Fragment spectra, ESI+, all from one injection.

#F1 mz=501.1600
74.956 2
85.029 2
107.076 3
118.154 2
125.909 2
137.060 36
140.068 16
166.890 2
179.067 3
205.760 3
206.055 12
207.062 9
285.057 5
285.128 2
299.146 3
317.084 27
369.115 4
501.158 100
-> [M+Na]+ of C20H30O13; a weak lead is Kelampayoside A, COc1cc(OC2OC(COC3OCC(O)(CO)C3O)C(O)C(O)C2O)cc(OC)c1OC or something close to it. Elutes at 35 s.
Fragment ions: 85.029 C4H5O2+; 137.060 C8H9O2+; 179.067 C8H12NaO3+; 206.055 C9H11NaO4+•; 207.062 C9H12NaO4+; 285.057 C10H14NaO8+; 299.146 C13H24NaO6+; 317.084 C11H18NaO9+; 369.115 C15H22NaO9+; 501.158 precursor

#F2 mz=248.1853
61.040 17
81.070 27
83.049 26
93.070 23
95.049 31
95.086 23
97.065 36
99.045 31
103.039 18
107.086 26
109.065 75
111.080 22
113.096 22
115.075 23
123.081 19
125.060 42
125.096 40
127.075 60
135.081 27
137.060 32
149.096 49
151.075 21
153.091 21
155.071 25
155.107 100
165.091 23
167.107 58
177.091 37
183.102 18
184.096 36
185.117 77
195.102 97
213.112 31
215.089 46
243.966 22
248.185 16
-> Tentative composition C12H26NO4+. Elutes at 42 s.
Fragment ions: 81.070 C6H9+; 83.049 C5H7O+; 93.070 C7H9+; 95.049 C6H7O+; 95.086 C7H11+; 97.065 C6H9O+; 99.045 C5H7O2+; 103.039 C4H7O3+; 107.086 C8H11+; 109.065 C7H9O+; 111.080 C7H11O+; 113.096 C7H13O+; 115.075 C6H11O2+; 125.060 C7H9O2+; 127.075 C7H11O2+; 149.096 C10H13O+ (C2H13NO3 lost); 153.091 C9H13O2+ (C3H13NO2 lost); 155.107 C9H15O2+ (C3H11NO2 lost); 167.107 C10H15O2+ (C2H11NO2 lost); 185.117 C10H17O3+ (C2H9NO lost); 248.185 precursor

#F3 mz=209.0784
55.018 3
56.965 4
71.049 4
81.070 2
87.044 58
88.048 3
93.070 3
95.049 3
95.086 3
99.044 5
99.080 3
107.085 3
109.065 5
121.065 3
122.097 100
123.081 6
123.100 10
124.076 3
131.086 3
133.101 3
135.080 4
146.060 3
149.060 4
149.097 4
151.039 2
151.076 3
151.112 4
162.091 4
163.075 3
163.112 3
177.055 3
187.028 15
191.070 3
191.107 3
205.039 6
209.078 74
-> The ion is C9H14NaO4+. This ion alone may not settle the call. Elutes at 42 s.

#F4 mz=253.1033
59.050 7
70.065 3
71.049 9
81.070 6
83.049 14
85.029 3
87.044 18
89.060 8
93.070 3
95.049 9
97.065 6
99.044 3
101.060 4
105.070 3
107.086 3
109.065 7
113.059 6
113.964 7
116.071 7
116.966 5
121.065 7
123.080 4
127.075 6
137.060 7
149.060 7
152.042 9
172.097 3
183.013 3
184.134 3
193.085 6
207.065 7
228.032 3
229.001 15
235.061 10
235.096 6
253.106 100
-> Fragments with one fitting formula: 116.071 C5H10NO2+, 107.086 C8H11+, 93.070 C7H9+, 89.060 C4H9O2+, 87.044 C4H7O2+, 85.029 C4H5O2+, 81.070 C6H9+, 59.050 C3H7O+. No confident formula. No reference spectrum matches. Elutes at 39 s.

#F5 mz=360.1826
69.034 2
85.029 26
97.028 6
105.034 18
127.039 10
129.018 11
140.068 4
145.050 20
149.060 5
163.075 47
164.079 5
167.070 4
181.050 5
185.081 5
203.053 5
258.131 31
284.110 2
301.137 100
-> Tentative composition C20H26NO5+. A better scan would help confirm this. Elutes at 35 s.

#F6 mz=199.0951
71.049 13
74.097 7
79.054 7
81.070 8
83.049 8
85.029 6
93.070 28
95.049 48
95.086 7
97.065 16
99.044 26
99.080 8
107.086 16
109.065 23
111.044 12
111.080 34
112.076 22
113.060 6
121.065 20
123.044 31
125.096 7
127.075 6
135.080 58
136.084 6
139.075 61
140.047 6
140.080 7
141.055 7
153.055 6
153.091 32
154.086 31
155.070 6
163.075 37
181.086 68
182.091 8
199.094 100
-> Fragments with one fitting formula: 141.055 C7H9O3+, 107.086 C8H11+, 95.086 C7H11+, 93.070 C7H9+, 85.029 C4H5O2+, 81.070 C6H9+, 79.054 C6H7+. No confident formula. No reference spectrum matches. Elutes at 37 s.

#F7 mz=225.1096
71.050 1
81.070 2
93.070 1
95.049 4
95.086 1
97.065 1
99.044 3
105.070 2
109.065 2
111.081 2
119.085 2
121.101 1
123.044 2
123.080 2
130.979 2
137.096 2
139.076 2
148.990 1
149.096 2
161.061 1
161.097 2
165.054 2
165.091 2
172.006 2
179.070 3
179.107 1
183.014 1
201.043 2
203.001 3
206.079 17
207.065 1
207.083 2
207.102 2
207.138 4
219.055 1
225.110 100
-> Ion C10H18NaO4+, likely [M+Na]+ of C10H18O4; structure open. Elutes at 40 s.

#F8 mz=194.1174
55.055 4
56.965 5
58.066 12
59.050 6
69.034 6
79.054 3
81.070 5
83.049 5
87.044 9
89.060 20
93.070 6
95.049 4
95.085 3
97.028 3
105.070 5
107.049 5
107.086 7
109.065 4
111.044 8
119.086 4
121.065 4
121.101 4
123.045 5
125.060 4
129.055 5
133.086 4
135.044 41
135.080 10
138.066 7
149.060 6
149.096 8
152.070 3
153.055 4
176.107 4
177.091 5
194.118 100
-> Ion C11H16NO2+, likely [M+H]+ of C11H15NO2; structure open. Elutes at 38 s.
Fragment ions: 55.055 C4H7+; 58.066 C3H8N+; 59.050 C3H7O+; 69.034 C4H5O+; 79.054 C6H7+; 81.070 C6H9+; 83.049 C5H7O+; 87.044 C4H7O2+; 93.070 C7H9+; 95.049 C6H7O+ (C5H9NO lost); 95.085 C7H11+ (C4H5NO2 lost); 97.028 C5H5O2+ (C6H11N lost); 105.070 C8H9+ (C3H7NO2 lost); 107.049 C7H7O+ (C4H9NO lost); 107.086 C8H11+ (C3H5NO2 lost); 109.065 C7H9O+ (C4H7NO lost); 111.044 C6H7O2+ (C5H9N lost); 119.086 C9H11+ (C2H5NO2 lost); 121.065 C8H9O+ (C3H7NO lost); 123.045 C7H7O2+ (C4H9N lost); 125.060 C7H9O2+ (C4H7N lost); 135.044 C8H7O2+ (C3H9N lost); 149.060 C9H9O2+ (C2H7N lost); 149.096 C10H13O+ (CH3NO lost); 152.070 C8H10NO2+ (C3H6 lost); 176.107 C11H14NO+ (H2O lost); 177.091 C11H13O2+ (NH3 lost); 194.118 precursor

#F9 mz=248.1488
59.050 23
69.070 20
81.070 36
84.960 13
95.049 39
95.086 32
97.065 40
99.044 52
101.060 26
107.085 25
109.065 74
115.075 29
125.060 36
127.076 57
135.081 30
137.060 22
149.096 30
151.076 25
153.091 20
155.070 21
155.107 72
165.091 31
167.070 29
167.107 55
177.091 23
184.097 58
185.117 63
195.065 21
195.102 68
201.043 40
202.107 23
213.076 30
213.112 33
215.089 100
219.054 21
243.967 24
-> The ion is C11H22NO5+. Elutes at 39 s.
Fragment ions: 59.050 C3H7O+; 69.070 C5H9+; 81.070 C6H9+; 95.049 C6H7O+; 95.086 C7H11+; 97.065 C6H9O+; 99.044 C5H7O2+; 101.060 C5H9O2+; 107.085 C8H11+; 109.065 C7H9O+; 115.075 C6H11O2+; 125.060 C7H9O2+; 127.076 C7H11O2+; 137.060 C8H9O2+; 149.096 C10H13O+ (CH9NO4 lost); 151.076 C9H11O2+ (C2H11NO3 lost); 153.091 C9H13O2+ (C2H9NO3 lost); 155.070 C8H11O3+ (C3H11NO2 lost); 155.107 C9H15O2+ (C2H7NO3 lost); 165.091 C10H13O2+ (CH9NO3 lost); 167.070 C9H11O3+ (C2H11NO2 lost); 167.107 C10H15O2+ (CH7NO3 lost); 177.091 C11H13O2+ (H9NO3 lost); 184.097 C9H14NO3+ (C2H8O2 lost); 185.117 C10H17O3+ (CH5NO2 lost); 195.102 C11H15O3+ (2 H2O + NH3 lost); 202.107 C9H16NO4+ (C2H6O lost); 213.112 C11H17O4+ (H2O + NH3 lost)

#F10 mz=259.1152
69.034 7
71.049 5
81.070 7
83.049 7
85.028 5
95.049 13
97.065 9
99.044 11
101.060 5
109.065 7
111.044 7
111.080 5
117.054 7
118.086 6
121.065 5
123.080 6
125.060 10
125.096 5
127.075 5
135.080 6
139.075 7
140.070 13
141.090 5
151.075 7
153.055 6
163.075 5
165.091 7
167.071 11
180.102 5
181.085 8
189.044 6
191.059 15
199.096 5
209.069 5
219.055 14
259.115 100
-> Tentative composition C10H20NaO6+. This ion alone may not settle the call. Elutes at 38 s.
Fragment ions: 69.034 C4H5O+; 71.049 C4H7O+; 81.070 C6H9+; 83.049 C5H7O+; 85.028 C4H5O2+; 95.049 C6H7O+; 97.065 C6H9O+; 99.044 C5H7O2+; 101.060 C5H9O2+; 109.065 C7H9O+; 111.044 C6H7O2+; 111.080 C7H11O+; 117.054 C5H9O3+; 121.065 C8H9O+; 125.060 C7H9O2+; 127.075 C7H11O2+; 139.075 C8H11O2+; 141.090 C8H13O2+; 151.075 C9H11O2+; 153.055 C8H9O3+; 163.075 C10H11O2+ (H9NaO4 lost); 165.091 C10H13O2+ (H7NaO4 lost); 167.071 C9H11O3+ (CH9NaO3 lost); 181.085 C10H13O3+ (H7NaO3 lost); 199.096 C10H15O4+ (H5NaO2 lost); 259.115 precursor

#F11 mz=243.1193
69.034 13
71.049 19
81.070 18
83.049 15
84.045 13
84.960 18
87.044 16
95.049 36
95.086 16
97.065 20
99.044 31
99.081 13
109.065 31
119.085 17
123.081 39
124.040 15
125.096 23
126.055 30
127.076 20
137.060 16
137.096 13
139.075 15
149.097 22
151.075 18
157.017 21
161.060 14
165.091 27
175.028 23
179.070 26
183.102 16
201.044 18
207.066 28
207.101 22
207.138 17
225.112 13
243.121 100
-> Tentative composition C10H20NaO5+. This ion alone may not settle the call. Elutes at 40 s.
Fragment ions: 69.034 C4H5O+; 71.049 C4H7O+; 81.070 C6H9+; 83.049 C5H7O+; 87.044 C4H7O2+; 95.049 C6H7O+; 95.086 C7H11+; 97.065 C6H9O+; 99.044 C5H7O2+; 99.081 C6H11O+; 109.065 C7H9O+; 119.085 C9H11+; 127.076 C7H11O2+; 137.060 C8H9O2+; 137.096 C9H13O+; 139.075 C8H11O2+; 149.097 C10H13O+ (H7NaO4 lost); 151.075 C9H11O2+ (CH9NaO3 lost); 165.091 C10H13O2+ (H7NaO3 lost); 183.102 C10H15O3+ (H5NaO2 lost); 243.121 precursor

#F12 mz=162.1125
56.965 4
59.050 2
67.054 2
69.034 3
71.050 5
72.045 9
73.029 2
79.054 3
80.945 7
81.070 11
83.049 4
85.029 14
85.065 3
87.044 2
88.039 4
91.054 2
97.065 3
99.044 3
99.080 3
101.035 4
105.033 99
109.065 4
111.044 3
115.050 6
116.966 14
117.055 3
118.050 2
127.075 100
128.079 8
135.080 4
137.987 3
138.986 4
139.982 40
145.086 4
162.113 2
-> Ion C7H16NO3+, likely [M+NH4]+ of C7H12O3; structure open. Some main peaks are unassigned, so the spectrum may be mixed. Elutes at 36 s.

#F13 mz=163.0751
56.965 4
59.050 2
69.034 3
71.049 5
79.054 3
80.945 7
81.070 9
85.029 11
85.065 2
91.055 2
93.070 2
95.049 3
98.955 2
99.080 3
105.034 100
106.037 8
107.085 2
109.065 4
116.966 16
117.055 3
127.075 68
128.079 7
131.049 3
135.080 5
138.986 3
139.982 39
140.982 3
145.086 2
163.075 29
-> Ion C10H11O2+, likely [M+H]+ of C10H10O2; structure open. Elutes at 37 s.

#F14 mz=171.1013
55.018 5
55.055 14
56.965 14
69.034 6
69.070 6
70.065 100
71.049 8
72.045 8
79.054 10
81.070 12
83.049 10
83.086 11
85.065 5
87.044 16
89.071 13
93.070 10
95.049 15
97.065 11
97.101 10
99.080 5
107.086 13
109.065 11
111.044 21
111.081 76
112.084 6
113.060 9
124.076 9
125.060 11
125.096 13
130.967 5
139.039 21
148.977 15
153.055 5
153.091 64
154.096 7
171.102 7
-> Mass differences fit H2O to 153.091, C2H6O to 125.060, C2H4O2 to 111.081, CH2O2 + H2O to 107.086. Fragments with one fitting formula: 107.086 C8H11+, 97.101 C7H13+, 93.070 C7H9+, 87.044 C4H7O2+, 83.086 C6H11+, 81.070 C6H9+, 79.054 C6H7+, 69.070 C5H9+, 55.055 C4H7+. No confident formula. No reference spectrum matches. Elutes at 40 s.

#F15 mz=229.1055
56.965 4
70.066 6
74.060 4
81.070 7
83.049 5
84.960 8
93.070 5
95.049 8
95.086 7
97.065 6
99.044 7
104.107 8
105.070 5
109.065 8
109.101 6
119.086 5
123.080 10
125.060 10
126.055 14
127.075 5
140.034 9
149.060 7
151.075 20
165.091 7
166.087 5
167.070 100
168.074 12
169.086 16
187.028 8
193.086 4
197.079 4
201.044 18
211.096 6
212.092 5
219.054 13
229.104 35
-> Ion C11H17O5+, likely [M+H]+ of C11H16O5; structure open. A better scan would help confirm this. Elutes at 39 s.
Fragment ions: 81.070 C6H9+; 83.049 C5H7O+; 93.070 C7H9+; 95.049 C6H7O+; 95.086 C7H11+; 97.065 C6H9O+; 99.044 C5H7O2+; 105.070 C8H9+; 109.065 C7H9O+; 109.101 C8H13+; 119.086 C9H11+; 125.060 C7H9O2+; 127.075 C7H11O2+; 149.060 C9H9O2+ (C2H8O3 lost); 151.075 C9H11O2+ (C2H6O3 lost); 165.091 C10H13O2+ (CH2O2 + H2O lost); 167.070 C9H11O3+ (C2H6O2 lost); 169.086 C9H13O3+ (C2H4O2 lost); 193.086 C11H13O3+ (2 H2O lost); 211.096 C11H15O4+ (H2O lost)

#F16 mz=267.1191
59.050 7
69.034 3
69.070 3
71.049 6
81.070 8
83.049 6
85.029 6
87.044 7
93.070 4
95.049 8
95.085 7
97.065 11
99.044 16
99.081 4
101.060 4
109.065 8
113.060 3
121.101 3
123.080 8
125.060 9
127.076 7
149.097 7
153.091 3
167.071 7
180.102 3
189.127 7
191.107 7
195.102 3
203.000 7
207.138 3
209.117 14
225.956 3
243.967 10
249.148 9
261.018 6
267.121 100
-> Tentative composition C12H20NaO5+. A better scan would help confirm this. Elutes at 40 s.
Fragment ions: 59.050 C3H7O+; 69.034 C4H5O+; 69.070 C5H9+; 71.049 C4H7O+; 81.070 C6H9+; 83.049 C5H7O+; 85.029 C4H5O2+; 87.044 C4H7O2+; 93.070 C7H9+; 95.049 C6H7O+; 95.085 C7H11+; 97.065 C6H9O+; 99.044 C5H7O2+; 99.081 C6H11O+; 101.060 C5H9O2+; 109.065 C7H9O+; 113.060 C6H9O2+; 125.060 C7H9O2+; 127.076 C7H11O2+; 149.097 C10H13O+; 153.091 C9H13O2+; 167.071 C9H11O3+; 191.107 C12H15O2+ (H5NaO3 lost); 195.102 C11H15O3+ (CH5NaO2 lost); 209.117 C12H17O3+ (H3NaO2 lost); 267.121 precursor

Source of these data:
Source: Homo sapiens
Acquired on: Q Exactive
Extract: ethanol-water (9:1)
Method: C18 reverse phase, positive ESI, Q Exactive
Material: oral cavity swab
Time: day 2
